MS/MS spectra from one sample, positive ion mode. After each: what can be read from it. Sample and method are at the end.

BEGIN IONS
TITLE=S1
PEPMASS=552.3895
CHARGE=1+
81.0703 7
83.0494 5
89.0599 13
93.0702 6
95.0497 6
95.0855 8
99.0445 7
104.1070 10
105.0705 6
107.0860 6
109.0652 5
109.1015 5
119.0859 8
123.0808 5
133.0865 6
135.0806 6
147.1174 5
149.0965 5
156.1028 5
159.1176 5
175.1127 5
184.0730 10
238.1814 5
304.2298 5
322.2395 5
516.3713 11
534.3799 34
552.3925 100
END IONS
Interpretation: Neutral losses: H2O to 534.3799. By mass alone: 149.0965 C10H13O+, 147.1174 C11H15+, 135.0806 C9H11O+, 123.0808 C8H11O+, 119.0859 C9H11+, 109.1015 C8H13+, 109.0652 C7H9O+, 107.0860 C8H11+, 105.0705 C8H9+, 104.1070 C5H14NO+, 99.0445 C5H7O2+, 95.0855 C7H11+, 95.0497 C6H7O+, 93.0702 C7H9+, 89.0599 C4H9O2+, 83.0494 C5H7O+, 81.0703 C6H9+. Formula: undetermined. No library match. Elutes at 484 s.

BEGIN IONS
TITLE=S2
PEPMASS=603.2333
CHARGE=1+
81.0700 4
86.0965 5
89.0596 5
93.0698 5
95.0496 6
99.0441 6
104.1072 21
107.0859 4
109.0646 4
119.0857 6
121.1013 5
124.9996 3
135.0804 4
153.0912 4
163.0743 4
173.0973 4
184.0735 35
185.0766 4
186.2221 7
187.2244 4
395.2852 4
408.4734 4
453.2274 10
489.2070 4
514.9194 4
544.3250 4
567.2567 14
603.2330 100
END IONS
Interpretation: Neutral losses: HCl to 567.2567. By mass alone: 153.0912 C9H13O2+, 135.0804 C9H11O+, 119.0857 C9H11+, 109.0646 C7H9O+, 107.0859 C8H11+, 104.1072 C5H14NO+, 99.0441 C5H7O2+, 95.0496 C6H7O+, 93.0698 C7H9+, 89.0596 C4H9O2+, 86.0965 C5H12N+, 81.0700 C6H9+. Formula: undetermined. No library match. Elutes at 491 s.

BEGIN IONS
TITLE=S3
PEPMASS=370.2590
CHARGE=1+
93.0701 27 C7H9+
95.0854 31 C7H11+
107.0859 35 C8H11+
119.0858 33 C9H11+
135.0803 24 C9H11O+
137.0958 25 C9H13O+
145.1016 24 C11H13+
149.0963 25 C10H13O+
161.0965 27 C11H13O+
165.0910 34 C10H13O2+
203.1430 32 C14H19O+
205.1224 39
233.1175 33
243.1389 39
245.1531 24
249.1490 29
251.1282 51
261.1496 25
267.1589 38 C15H23O4+
271.1704 24 C18H23O2+ (loss of C2H13NO3)
289.1804 66 C18H25O3+ (loss of C2H11NO2)
296.3313 24
307.1900 84 C18H27O4+ (loss of C2H9NO)
317.1755 31
321.1692 33
325.2010 71 C18H29O5+ (loss of C2H7N)
335.1857 100
353.1956 31
END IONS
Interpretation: Ion C20H36NO5+, likely [M+NH4]+ of C20H32O5; structure open. Elutes at 495 s.

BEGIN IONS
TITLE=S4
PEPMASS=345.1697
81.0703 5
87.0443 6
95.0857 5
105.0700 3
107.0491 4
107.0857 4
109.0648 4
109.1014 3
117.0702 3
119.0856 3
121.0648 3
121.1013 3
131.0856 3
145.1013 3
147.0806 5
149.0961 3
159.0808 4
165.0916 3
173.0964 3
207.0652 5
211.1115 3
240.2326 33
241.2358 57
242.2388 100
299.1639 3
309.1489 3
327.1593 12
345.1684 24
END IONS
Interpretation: Neutral losses: H2O to 327.1593. By mass alone: 87.0443 C4H7O2+. Formula: undetermined. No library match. Elutes at 496 s.

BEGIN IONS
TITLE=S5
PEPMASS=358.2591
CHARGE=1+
81.0701 14 C6H9+
93.0698 12 C7H9+
105.0698 11 C8H9+
107.0858 14 C8H11+
109.0650 12 C7H9O+
109.1014 18 C8H13+
119.0858 23 C9H11+
123.0801 15 C8H11O+
133.1012 12
135.1168 10 C10H15+
137.0600 31 C8H9O2+
145.1015 13 C11H13+
147.1171 10 C11H15+
151.0755 17 C9H11O2+
159.0813 10 C11H11O+
161.0964 12 C11H13O+
171.1172 11 C13H15+
177.0906 12 C11H13O2+
196.9965 33
219.1017 21
231.1751 11 C16H23O+
243.1385 26
245.1176 10
277.1804 100 C17H25O3+ (loss of C2H11NO2)
291.1594 11
291.1928 10
295.1910 52 C17H27O4+ (loss of C2H9NO)
303.1601 43
END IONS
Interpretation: Ion formula probably C19H36NO5+. Elutes at 524 s.

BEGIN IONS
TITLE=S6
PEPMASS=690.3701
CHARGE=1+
81.0702 27 C6H9+
85.0285 33 C4H5O2+
91.0392 25 C3H7O3+
91.0543 27 C7H7+
93.0701 36 C7H9+
95.0858 26 C7H11+
97.0285 23 C5H5O2+
105.0700 39 C8H9+
117.0700 24 C9H9+
119.0857 41 C9H11+
121.1013 37
131.0859 37 C10H11+
133.1012 38
135.1172 23 C10H15+
145.0500 22 C6H9O4+
145.1013 43 C11H13+
147.1170 32 C11H15+
159.1169 42 C12H15+
161.1323 24 C12H17+
163.0605 26 C6H11O5+
169.1012 22 C13H13+
173.1327 48 C13H17+
183.1167 23 C14H15+
213.1636 29 C16H21+
215.1798 100 C16H23+
229.1951 36 C17H25+
239.1797 62 C18H23+
257.1898 56 C18H25O+
END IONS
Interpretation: Ion formula probably C33H56NO14+. Elutes at 534 s.

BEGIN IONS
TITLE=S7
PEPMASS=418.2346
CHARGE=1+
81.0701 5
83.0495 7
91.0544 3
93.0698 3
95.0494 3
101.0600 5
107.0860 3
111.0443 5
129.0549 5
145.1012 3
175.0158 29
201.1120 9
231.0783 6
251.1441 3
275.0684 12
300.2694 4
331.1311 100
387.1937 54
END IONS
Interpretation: Neutral losses: CH5N to 387.1937. By mass alone: 129.0549 C6H9O3+, 111.0443 C6H7O2+, 83.0495 C5H7O+, 81.0701 C6H9+. Tentative formulas, best first: C20H37NO6P+ (94% of fragment height). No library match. Elutes at 565 s.

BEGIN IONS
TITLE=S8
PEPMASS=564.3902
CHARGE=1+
81.0702 4
86.0966 5 C5H12N+
91.0542 4
93.0699 4
95.0856 5 C7H11+
104.1072 100 C5H14NO+
105.0699 4
106.0501 4
107.0856 4 C8H11+
111.0443 4 C6H7O2+
116.0347 4 C4H6NO3+
119.0857 3
132.1021 22 C6H14NO2+
133.1011 4
135.0807 11 C9H11O+
157.1016 3
178.1078 3
184.0739 3
201.1119 11 C10H17O4+
453.1709 6
564.3902 81 C32H54NO7+ (precursor)
END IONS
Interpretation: Ion formula probably C32H54NO7+. Another ion of the same compound would help confirm this. Elutes at 595 s.

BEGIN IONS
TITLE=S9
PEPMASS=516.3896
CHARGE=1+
86.0966 3
104.1071 99 C5H14NO+
132.1021 19 C6H14NO2+
516.3900 100 C28H54NO7+ (precursor)
END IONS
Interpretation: [M+H]+ of C28H53NO7; a weak lead is LDGCC 18:1, CCCCCCCCC=CCCCCCCCC(=O)OCC(O)COC(OCC[N+](C)(C)C)C(=O)[O-] or something close to it. Elutes at 606 s.
Chance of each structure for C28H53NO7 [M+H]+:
  LDGCC 18:1, CCCCCCCCC=CCCCCCCCC(=O)OCC(O)COC(OCC[N+](C)(C)C)C(=O)[O-]: 62%
  not listed: 38%

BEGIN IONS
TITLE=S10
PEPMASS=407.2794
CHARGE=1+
79.0544 10 C6H7+
81.0702 16 C6H9+
83.0494 12 C5H7O+
91.0543 12 C7H7+
93.0701 19 C7H9+
95.0495 16 C6H7O+
95.0856 16 C7H11+
97.0650 9 C6H9O+
105.0702 17 C8H9+
107.0856 20 C8H11+
109.0651 12 C7H9O+
109.1014 29 C8H13+
117.0699 9 C9H9+
119.0856 18 C9H11+
121.1013 16
123.0807 11 C8H11O+
123.1171 9 C9H15+
131.0854 11 C10H11+
133.1013 13
135.0807 8 C9H11O+
145.1018 14 C11H13+
147.0806 11 C10H11O+
147.1170 11 C11H15+
159.1174 12 C12H15+
173.1330 9 C13H17+
187.1122 9 C13H15O+
339.1931 9
371.2201 100
END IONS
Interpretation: Ion C24H39O5+, likely [M+H]+ of C24H38O5; structure open. Elutes at 610 s.

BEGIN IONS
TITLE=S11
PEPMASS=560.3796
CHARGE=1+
81.0699 6 C6H9+
83.0857 4 C6H11+
91.0544 4
93.0701 4 C7H9+
95.0493 3
95.0856 4 C7H11+
97.1012 4
98.0601 5 C5H8NO+
99.0443 11 C5H7O2+
101.0599 4 C5H9O2+
104.1072 4
105.0698 3
109.0651 3
109.1012 5 C8H13+
116.0708 15 C5H10NO2+
117.0699 4
119.0856 5 C9H11+
121.1015 4
131.0703 8 C6H11O3+
133.1013 4
134.0813 23 C5H12NO3+
135.0809 4 C9H11O+
144.0657 100 C6H10NO3+
149.0962 4
157.1010 3
159.1172 4
204.0869 58 C8H14NO5+
560.3782 23 C29H54NO9+ (precursor)
END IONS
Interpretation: Ion formula probably C29H54NO9+. Another ion of the same compound would help confirm this. Elutes at 615 s.

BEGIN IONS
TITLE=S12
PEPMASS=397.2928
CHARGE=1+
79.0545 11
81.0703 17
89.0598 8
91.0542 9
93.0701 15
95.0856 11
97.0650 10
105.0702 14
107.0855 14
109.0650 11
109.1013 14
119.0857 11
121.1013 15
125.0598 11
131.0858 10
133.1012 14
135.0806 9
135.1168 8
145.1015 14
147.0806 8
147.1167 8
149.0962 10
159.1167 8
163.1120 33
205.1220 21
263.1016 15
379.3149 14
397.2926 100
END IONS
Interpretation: By mass alone: 163.1120 C11H15O+, 159.1167 C12H15+, 149.0962 C10H13O+, 147.1167 C11H15+, 145.1015 C11H13+, 135.1168 C10H15+, 135.0806 C9H11O+, 131.0858 C10H11+, 125.0598 C7H9O2+, 119.0857 C9H11+, 109.1013 C8H13+, 109.0650 C7H9O+, 107.0855 C8H11+, 105.0702 C8H9+, 97.0650 C6H9O+, 95.0856 C7H11+, 93.0701 C7H9+, 91.0542 C7H7+, 89.0598 C4H9O2+, 81.0703 C6H9+, 79.0545 C6H7+. Formula: undetermined. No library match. Elutes at 617 s.

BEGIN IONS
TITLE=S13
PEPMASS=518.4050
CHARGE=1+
86.0966 4 C5H12N+
104.1071 92 C5H14NO+
132.1020 15 C6H14NO2+
518.4048 100 C28H56NO7+ (precursor)
END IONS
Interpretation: [M+H]+ of C28H55NO7; a weak lead is LDGCC 18:0, CCCCCCCCCCCCCCCCCC(=O)OCC(O)COC(OCC[N+](C)(C)C)C(=O)[O-] or something close to it. Elutes at 624 s.
Chance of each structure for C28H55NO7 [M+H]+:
  LDGCC 18:0, CCCCCCCCCCCCCCCCCC(=O)OCC(O)COC(OCC[N+](C)(C)C)C(=O)[O-]: 59%
  not listed: 41%

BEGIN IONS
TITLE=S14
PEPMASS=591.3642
85.1014 16 C6H13+
87.0442 15 C4H7O2+
89.0599 100
90.0633 13
91.0542 6 C7H7+
107.0856 4 C8H11+
121.0649 20 C8H9O+
122.0682 7
133.0860 61
134.0893 14
144.0656 52 C6H10NO3+
147.0802 8 C10H11O+
148.0840 5
149.0964 6 C10H13O+
165.0913 16 C10H13O2+
166.0945 5
177.1122 15
178.1152 4
190.0712 7 C7H12NO5+
209.1179 6 C12H17O3+
247.2055 12 C17H27O+
248.2093 11
291.2324 18 C19H31O2+
292.2361 27
447.2582 4
448.2634 4
556.3278 7 C32H46NO7+ (loss of H2O + NH3)
574.4076 15
END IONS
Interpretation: Ion formula probably C32H51N2O8+. Elutes at 633 s.

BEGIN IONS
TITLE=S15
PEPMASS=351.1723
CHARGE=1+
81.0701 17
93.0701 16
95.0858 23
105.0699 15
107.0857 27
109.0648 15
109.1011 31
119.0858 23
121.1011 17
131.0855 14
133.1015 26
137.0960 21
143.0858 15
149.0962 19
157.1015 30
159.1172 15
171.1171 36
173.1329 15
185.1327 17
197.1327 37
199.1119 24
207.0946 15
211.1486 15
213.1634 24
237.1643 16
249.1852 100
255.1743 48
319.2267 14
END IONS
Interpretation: By mass alone: 173.1329 C13H17+, 171.1171 C13H15+, 159.1172 C12H15+, 157.1015 C12H13+, 149.0962 C10H13O+, 143.0858 C11H11+, 137.0960 C9H13O+, 131.0855 C10H11+, 119.0858 C9H11+, 109.1011 C8H13+, 109.0648 C7H9O+, 107.0857 C8H11+, 105.0699 C8H9+, 95.0858 C7H11+, 93.0701 C7H9+, 81.0701 C6H9+. Tentative formulas, best first: C19H28O4P+ (100% of fragment height). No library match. Elutes at 635 s.

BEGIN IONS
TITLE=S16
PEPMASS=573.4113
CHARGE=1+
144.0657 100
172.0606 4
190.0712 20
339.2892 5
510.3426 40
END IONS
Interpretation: Tentative formulas, best first: C30H57N2O8+ (75% of fragment height). Assuming C30H57N2O8+: fragment formulas: 510.3426 C28H48NO7+, 339.2892 C21H39O3+, 190.0712 C7H12NO5+, 172.0606 C7H10NO4+, 144.0657 C6H10NO3+. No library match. Elutes at 658 s.

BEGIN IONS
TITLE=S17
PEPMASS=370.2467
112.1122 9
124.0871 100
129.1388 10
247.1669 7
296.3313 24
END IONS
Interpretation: By mass alone: 129.1388 C7H17N2+, 124.0871 C6H10N3+, 112.1122 C7H14N+. Formula: undetermined. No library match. Elutes at 782 s.

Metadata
Source given for the study: Ocean Environmental Samples
Acquired on: Q Exactive
Run details: method: Q Exactive
Project: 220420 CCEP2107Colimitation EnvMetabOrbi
